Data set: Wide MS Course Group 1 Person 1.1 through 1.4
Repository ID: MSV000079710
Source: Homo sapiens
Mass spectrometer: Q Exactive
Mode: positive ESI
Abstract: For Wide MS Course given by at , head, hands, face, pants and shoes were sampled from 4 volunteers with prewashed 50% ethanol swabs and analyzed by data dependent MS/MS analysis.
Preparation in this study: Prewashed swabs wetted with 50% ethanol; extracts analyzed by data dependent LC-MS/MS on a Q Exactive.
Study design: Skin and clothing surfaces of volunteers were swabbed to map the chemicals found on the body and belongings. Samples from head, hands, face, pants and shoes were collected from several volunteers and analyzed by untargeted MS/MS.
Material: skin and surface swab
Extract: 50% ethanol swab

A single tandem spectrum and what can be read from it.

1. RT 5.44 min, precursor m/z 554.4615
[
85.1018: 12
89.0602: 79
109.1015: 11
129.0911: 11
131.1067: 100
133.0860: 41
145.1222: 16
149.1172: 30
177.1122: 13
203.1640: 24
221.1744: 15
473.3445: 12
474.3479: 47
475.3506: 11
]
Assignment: Ion C29H64NO8+, likely [M+NH4]+ of C29H60O8; structure open. Estimated probability 0.72.
Fragment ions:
- 85.1018 C6H13+
- 109.1015 C8H13+
- 129.0911 C7H13O2+
- 131.1067 C7H15O2+
- 145.1222 C8H17O2+
- 149.1172 C7H17O3+
- 203.1640 C11H23O3+
- 221.1744 C11H25O4+
